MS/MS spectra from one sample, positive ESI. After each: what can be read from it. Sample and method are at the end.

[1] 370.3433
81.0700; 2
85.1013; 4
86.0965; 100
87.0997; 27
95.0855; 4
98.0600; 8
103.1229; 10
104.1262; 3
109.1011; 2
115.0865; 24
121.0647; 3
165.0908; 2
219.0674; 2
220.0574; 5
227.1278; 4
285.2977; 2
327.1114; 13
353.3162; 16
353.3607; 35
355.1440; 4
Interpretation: Losses from the precursor: NH3 to 353.3162. Fragments with one fitting formula: 115.0865 C5H11N2O+, 103.1229 C5H15N2+, 98.0600 C5H8NO+, 86.0965 C5H12N+. Commonly read as 86.0965 (leucine or isoleucine immonium), though other structures fit. Formula: undetermined. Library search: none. Observed at 5.6 min.

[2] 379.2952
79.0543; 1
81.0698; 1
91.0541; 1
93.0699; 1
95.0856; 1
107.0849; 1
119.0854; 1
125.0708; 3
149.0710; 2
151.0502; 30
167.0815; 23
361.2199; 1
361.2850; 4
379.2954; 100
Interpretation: C22H39N2O3+; most likely C22H38N2O3 as [M+H]+. No structure assigned. Estimated probability 0.86. Observed at 4.8 min.
Assigned peaks: 379.2954 C22H39N2O3+ precursor; 361.2850 C22H37N2O2+ (loss of H2O); 167.0815 C8H11N2O2+; 151.0502 C7H7N2O2+; 149.0710 C8H9N2O+; 125.0708 C6H9N2O+; 119.0854 C9H11+; 91.0541 C7H7+

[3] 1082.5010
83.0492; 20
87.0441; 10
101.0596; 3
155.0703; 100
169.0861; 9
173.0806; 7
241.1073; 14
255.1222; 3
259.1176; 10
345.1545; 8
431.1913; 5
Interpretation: Tentative composition C49H80NO25+. Estimated probability 0.53. Observed at 5.2 min.
Assigned peaks: 431.1913 C20H31O10+; 345.1545 C16H25O8+; 259.1176 C12H19O6+; 241.1073 C12H17O5+; 173.0806 C8H13O4+; 169.0861 C9H13O3+; 155.0703 C8H11O3+; 87.0441 C4H7O2+; 83.0492 C5H7O+

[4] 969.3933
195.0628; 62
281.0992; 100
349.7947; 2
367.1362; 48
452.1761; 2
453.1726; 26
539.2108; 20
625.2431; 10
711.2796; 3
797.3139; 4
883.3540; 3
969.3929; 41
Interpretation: C44H66NaO22+; most likely C44H66O22 as [M+Na]+. No structure assigned. Estimated probability 0.89. Observed at 5.4 min.
Assigned peaks: 969.3929 C44H66NaO22+ precursor; 453.1726 C20H30NaO10+; 367.1362 C16H24NaO8+; 281.0992 C12H18NaO6+; 195.0628 C8H12NaO4+
Structure candidates for C44H66O22 [M+Na]+, most likely first: 20% CC1CC(=O)OC(C)CC(=O)OC(C)CC(=O)OC(C)CC(=O)OC(C)CC(=O)OC(C)CC(=O)OC(C)CC(=O)OC(C)CC(=O)OC(C)CC(=O)OC(C)CC(=O)OC(C)CC(=O)O1 (in silico); 80% not listed

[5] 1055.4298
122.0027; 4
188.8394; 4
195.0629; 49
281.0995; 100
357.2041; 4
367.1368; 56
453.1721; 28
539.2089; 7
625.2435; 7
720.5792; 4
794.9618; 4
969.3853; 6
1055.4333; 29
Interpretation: C48H72NaO24+; most likely C48H72O24 as [M+Na]+. No structure assigned. Likely class: Carboxylic acids and derivatives. Estimated probability 0.74. Observed at 5.6 min.
Assigned peaks: 1055.4333 C48H72NaO24+ precursor; 625.2435 C28H42NaO14+; 453.1721 C20H30NaO10+; 367.1368 C16H24NaO8+; 281.0995 C12H18NaO6+; 195.0629 C8H12NaO4+
Structure candidates for C48H72O24 [M+Na]+, most likely first: 19% CC1CC(=O)OC(C)CC(=O)OC(C)CC(=O)OC(C)CC(=O)OC(C)CC(=O)OC(C)CC(=O)OC(C)CC(=O)OC(C)CC(=O)OC(C)CC(=O)OC(C)CC(=O)OC(C)CC(=O)OC(C)CC(=O)O1 (in silico); 81% not listed

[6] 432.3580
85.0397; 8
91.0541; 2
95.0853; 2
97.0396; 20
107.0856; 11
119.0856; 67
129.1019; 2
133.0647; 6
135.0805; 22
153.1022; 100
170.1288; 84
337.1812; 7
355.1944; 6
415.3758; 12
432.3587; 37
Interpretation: Fragments with one fitting formula: 170.1288 C8H16N3O+, 153.1022 C8H13N2O+, 135.0805 C9H11O+, 119.0856 C9H11+, 107.0856 C8H11+, 97.0396 C4H5N2O+, 85.0397 C3H5N2O+. Formula candidates: C26H46N3O2+ (83% of fragment height). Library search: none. Observed at 5.7 min.

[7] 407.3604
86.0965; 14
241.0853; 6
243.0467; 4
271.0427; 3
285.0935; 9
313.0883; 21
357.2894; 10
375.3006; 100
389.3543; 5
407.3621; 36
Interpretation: Ion formula C23H48N2NaO2+; adduct and structure open. Another ion of the same compound would help confirm this. Some main peaks are unassigned, so the spectrum may be mixed. Observed at 4.4 min.

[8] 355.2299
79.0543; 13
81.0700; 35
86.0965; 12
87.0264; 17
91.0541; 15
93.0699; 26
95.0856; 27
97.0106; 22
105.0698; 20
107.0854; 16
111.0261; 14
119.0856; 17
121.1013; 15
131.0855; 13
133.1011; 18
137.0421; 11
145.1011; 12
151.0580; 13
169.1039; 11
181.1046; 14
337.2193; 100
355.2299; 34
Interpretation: Losses from the precursor: H2O to 337.2193. Fragments with one fitting formula: 145.1011 C11H13+, 133.1011 C10H13+, 131.0855 C10H11+, 121.1013 C9H13+, 119.0856 C9H11+, 107.0854 C8H11+, 105.0698 C8H9+, 95.0856 C7H11+, 93.0699 C7H9+, 91.0541 C7H7+, 86.0965 C5H12N+, 81.0700 C6H9+, 79.0543 C6H7+. Commonly read as 91.0541 (benzyl or tropylium), though other structures fit. Formula: undetermined. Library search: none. Observed at 4.9 min.

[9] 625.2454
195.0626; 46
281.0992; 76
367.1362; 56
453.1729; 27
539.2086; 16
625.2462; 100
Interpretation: [M+Na]+ of C28H42O14; best candidate, uncertain: CC1CC(=O)OC(C)CC(=O)OC(C)CC(=O)OC(C)CC(=O)OC(C)CC(=O)OC(C)CC(=O)OC(C)CC(=O)O1. Estimated probability 0.59. Observed at 4.7 min.
Assigned peaks: 625.2462 C28H42NaO14+ precursor; 539.2086 C24H36NaO12+ (loss of C4H6O2); 453.1729 C20H30NaO10+; 367.1362 C16H24NaO8+; 281.0992 C12H18NaO6+; 195.0626 C8H12NaO4+
Structure candidates for C28H42O14 [M+Na]+, most likely first: 59% CC1CC(=O)OC(C)CC(=O)OC(C)CC(=O)OC(C)CC(=O)OC(C)CC(=O)OC(C)CC(=O)OC(C)CC(=O)O1; 6% CCC1OC(=O)C(CC)OC(=O)C(CC)OC(=O)C(CC)OC(=O)C(CC)OC(=O)C(CC)OC(=O)C(CC)OC1=O; 35% not listed

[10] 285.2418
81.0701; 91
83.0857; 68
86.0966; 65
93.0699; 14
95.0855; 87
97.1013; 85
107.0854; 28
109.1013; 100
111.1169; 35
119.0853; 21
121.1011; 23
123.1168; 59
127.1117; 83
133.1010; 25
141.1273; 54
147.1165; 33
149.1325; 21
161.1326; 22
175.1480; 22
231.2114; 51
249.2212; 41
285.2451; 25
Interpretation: Losses from the precursor: 2 H2O to 249.2212, 3 H2O to 231.2114. Fragments with one fitting formula: 141.1273 C9H17O+, 127.1117 C8H15O+, 123.1168 C9H15+, 111.1169 C8H15+, 109.1013 C8H13+, 97.1013 C7H13+, 95.0855 C7H11+, 83.0857 C6H11+, 81.0701 C6H9+. Formula: undetermined. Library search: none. Observed at 5.5 min.

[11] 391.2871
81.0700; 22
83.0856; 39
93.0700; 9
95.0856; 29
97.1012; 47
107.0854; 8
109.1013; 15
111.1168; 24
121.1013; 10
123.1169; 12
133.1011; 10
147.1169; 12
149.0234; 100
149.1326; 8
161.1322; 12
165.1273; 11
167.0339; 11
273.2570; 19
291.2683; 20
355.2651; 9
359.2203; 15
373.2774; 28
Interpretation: Losses from the precursor: H2O to 373.2774. Formula candidates: C21H43O4S+ (96% of fragment height). Top candidate: [M+H]+ of C21H42O4S. Assuming C21H43O4S+: assigned ions: 373.2774 C21H41O3S+, 355.2651 C21H39O2S+, 291.2683 C20H35O+, 273.2570 C20H33+, 165.1273 C11H17O+, 161.1322 C12H17+, 149.1326 C11H17+, 147.1169 C11H15+, 133.1011 C10H13+, 123.1169 C9H15+, 121.1013 C9H13+, 111.1168 C8H15+, 109.1013 C8H13+, 107.0854 C8H11+, 97.1012 C7H13+, 95.0856 C7H11+, 93.0700 C7H9+, 83.0856 C6H11+, 81.0700 C6H9+. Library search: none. Observed at 4.6 min.

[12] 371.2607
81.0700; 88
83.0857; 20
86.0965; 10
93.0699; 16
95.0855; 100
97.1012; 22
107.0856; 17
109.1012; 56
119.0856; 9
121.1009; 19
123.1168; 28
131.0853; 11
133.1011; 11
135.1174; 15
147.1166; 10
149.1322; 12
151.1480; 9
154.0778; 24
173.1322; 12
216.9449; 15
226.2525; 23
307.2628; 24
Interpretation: Fragments with one fitting formula: 151.1480 C11H19+, 149.1322 C11H17+, 147.1166 C11H15+, 135.1174 C10H15+, 133.1011 C10H13+, 131.0853 C10H11+, 123.1168 C9H15+, 121.1009 C9H13+, 119.0856 C9H11+, 109.1012 C8H13+, 107.0856 C8H11+, 97.1012 C7H13+, 95.0855 C7H11+, 93.0699 C7H9+, 86.0965 C5H12N+, 83.0857 C6H11+, 81.0700 C6H9+. Formula candidates: C21H39O3S+ (88% of fragment height). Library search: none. Observed at 5.2 min.

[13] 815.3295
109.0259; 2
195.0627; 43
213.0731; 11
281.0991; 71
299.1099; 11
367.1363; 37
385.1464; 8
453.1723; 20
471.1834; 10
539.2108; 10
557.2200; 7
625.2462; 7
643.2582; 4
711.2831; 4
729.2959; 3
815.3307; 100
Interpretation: Likely CC(O)CC(=O)OC(C)CC(=O)OC(C)CC(=O)OC(C)CC(=O)OC(C)CC(=O)OC(C)CC(=O)OC(C)CC(=O)OC(C)CC(=O)OC(C)CC(=O)O (C36H56O19, [M+Na]+). Estimated probability 0.79. Observed at 4.5 min.
Assigned peaks: 815.3307 C36H56NaO19+ precursor; 557.2200 C24H38NaO13+; 471.1834 C20H32NaO11+; 453.1723 C20H30NaO10+; 385.1464 C16H26NaO9+; 367.1363 C16H24NaO8+; 299.1099 C12H20NaO7+; 281.0991 C12H18NaO6+; 213.0731 C8H14NaO5+; 195.0627 C8H12NaO4+
Structure candidates for C36H56O19 [M+Na]+, most likely first: 79% CC(O)CC(=O)OC(C)CC(=O)OC(C)CC(=O)OC(C)CC(=O)OC(C)CC(=O)OC(C)CC(=O)OC(C)CC(=O)OC(C)CC(=O)OC(C)CC(=O)O; 21% not listed

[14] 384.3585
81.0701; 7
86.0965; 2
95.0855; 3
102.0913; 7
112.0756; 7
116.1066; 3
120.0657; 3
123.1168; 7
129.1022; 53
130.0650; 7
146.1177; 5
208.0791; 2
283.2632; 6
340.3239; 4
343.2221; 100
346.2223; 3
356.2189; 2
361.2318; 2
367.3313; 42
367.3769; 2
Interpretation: Losses from the precursor: NH3 to 367.3313. Fragments with one fitting formula: 146.1177 C7H16NO2+, 130.0650 C9H8N+, 129.1022 C6H13N2O+, 123.1168 C9H15+, 112.0756 C6H10NO+, 102.0913 C5H12NO+, 81.0701 C6H9+. Formula: undetermined. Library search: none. Observed at 5.8 min.

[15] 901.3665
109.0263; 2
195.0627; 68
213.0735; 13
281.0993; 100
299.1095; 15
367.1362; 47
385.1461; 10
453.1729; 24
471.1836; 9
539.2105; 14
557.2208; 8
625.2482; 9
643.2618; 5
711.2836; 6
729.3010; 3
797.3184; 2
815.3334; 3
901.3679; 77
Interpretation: Likely CC(O)CC(=O)OC(C)CC(=O)OC(C)CC(=O)OC(C)CC(=O)OC(C)CC(=O)OC(C)CC(=O)OC(C)CC(=O)OC(C)CC(=O)OC(C)CC(=O)OC(C)CC(=O)O (C40H62O21, [M+Na]+). Estimated probability 0.77. Observed at 4.7 min.
Assigned peaks: 901.3679 C40H62NaO21+ precursor; 643.2618 C30H43O15+; 471.1836 C20H32NaO11+; 453.1729 C20H30NaO10+; 385.1461 C16H26NaO9+; 367.1362 C16H24NaO8+; 299.1095 C12H20NaO7+; 281.0993 C12H18NaO6+; 213.0735 C8H14NaO5+; 195.0627 C8H12NaO4+
Structure candidates for C40H62O21 [M+Na]+, most likely first: 77% CC(O)CC(=O)OC(C)CC(=O)OC(C)CC(=O)OC(C)CC(=O)OC(C)CC(=O)OC(C)CC(=O)OC(C)CC(=O)OC(C)CC(=O)OC(C)CC(=O)OC(C)CC(=O)O; 23% not listed

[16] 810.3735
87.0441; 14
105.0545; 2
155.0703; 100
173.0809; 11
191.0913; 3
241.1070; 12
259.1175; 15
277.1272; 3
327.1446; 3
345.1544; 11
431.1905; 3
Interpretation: Likely CC(O)CC(=O)OC(C)CC(=O)OC(C)CC(=O)OC(C)CC(=O)OC(C)CC(=O)OC(C)CC(=O)OC(C)CC(=O)OC(C)CC(=O)OC(C)CC(=O)O (C36H56O19, [M+NH4]+). Estimated probability 0.75. Observed at 4.5 min.
Assigned peaks: 345.1544 C16H25O8+; 259.1175 C12H19O6+; 241.1070 C12H17O5+; 173.0809 C8H13O4+; 155.0703 C8H11O3+; 87.0441 C4H7O2+
Structure candidates for C36H56O19 [M+NH4]+, most likely first: 75% CC(O)CC(=O)OC(C)CC(=O)OC(C)CC(=O)OC(C)CC(=O)OC(C)CC(=O)OC(C)CC(=O)OC(C)CC(=O)OC(C)CC(=O)OC(C)CC(=O)O; 25% not listed

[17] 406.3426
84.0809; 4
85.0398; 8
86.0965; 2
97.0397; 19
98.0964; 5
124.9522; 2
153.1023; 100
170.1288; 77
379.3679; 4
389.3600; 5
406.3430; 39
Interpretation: Formula candidates: C24H44N3O2+ (82% of fragment height). Top candidate: [M+H]+ of C24H43N3O2. Assuming C24H44N3O2+: main product ions: 170.1288 C8H16N3O+, 153.1023 C8H13N2O+, 98.0964 C6H12N+, 97.0397 C4H5N2O+, 85.0398 C3H5N2O+. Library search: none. Observed at 5.5 min.

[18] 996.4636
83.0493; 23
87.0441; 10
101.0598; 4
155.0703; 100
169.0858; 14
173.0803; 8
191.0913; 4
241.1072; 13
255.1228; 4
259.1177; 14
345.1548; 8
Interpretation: Fragments with one fitting formula: 155.0703 C8H11O3+, 87.0441 C4H7O2+, 83.0493 C5H7O+. Formula: undetermined. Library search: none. Observed at 5.1 min.

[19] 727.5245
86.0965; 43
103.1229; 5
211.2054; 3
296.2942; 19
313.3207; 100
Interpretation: Fragments with one fitting formula: 86.0965 C5H12N+. Commonly read as 86.0965 (leucine or isoleucine immonium), though other structures fit. Formula candidates: C43H71N2O7+ (100% of fragment height). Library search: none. Observed at 4.5 min.

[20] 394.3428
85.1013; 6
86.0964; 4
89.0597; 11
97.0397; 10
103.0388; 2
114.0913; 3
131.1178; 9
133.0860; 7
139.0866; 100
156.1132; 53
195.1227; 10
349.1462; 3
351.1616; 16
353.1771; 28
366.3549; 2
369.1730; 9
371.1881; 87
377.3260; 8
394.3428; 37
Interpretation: Fragments with one fitting formula: 156.1132 C7H14N3O+, 139.0866 C7H11N2O+, 133.0860 C6H13O3+, 131.1178 C6H15N2O+, 97.0397 C4H5N2O+, 89.0597 C4H9O2+, 85.1013 C6H13+. Formula: undetermined. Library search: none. Observed at 5.8 min.

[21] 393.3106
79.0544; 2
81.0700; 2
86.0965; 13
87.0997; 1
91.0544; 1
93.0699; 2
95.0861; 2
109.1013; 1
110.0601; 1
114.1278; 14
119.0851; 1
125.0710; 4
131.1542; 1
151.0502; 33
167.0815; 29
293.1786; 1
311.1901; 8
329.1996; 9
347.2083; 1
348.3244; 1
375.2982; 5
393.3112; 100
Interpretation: Tentative composition C23H41N2O3+. Estimated probability 0.79. Observed at 5.0 min.
Assigned peaks: 393.3112 C23H41N2O3+ precursor; 167.0815 C8H11N2O2+; 151.0502 C7H7N2O2+; 125.0710 C6H9N2O+; 114.1278 C7H16N+; 95.0861 C7H11+; 93.0699 C7H9+; 86.0965 C5H12N+; 81.0700 C6H9+; 79.0544 C6H7+

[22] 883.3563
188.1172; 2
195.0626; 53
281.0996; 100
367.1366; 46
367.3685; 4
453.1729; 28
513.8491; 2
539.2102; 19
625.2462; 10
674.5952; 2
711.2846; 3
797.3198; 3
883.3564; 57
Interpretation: C40H60NaO20+; most likely C40H60O20 as [M+Na]+. No structure assigned. Likely class: Carboxylic acids and derivatives. Estimated probability 0.86. Observed at 5.3 min.
Assigned peaks: 883.3564 C40H60NaO20+ precursor; 453.1729 C20H30NaO10+; 367.1366 C16H24NaO8+; 281.0996 C12H18NaO6+; 195.0626 C8H12NaO4+
Structure candidates for C40H60O20 [M+Na]+, most likely first: 17% CC1CC(=O)OC(C)CC(=O)OC(C)CC(=O)OC(C)CC(=O)OC(C)CC(=O)OC(C)CC(=O)OC(C)CC(=O)OC(C)CC(=O)OC(C)CC(=O)OC(C)CC(=O)O1 (in silico); 83% not listed

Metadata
Source: Homo sapiens
MS platform: Q Exactive
This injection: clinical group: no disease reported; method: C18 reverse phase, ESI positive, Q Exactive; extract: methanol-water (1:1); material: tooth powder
Project: phase2 1000 teeth
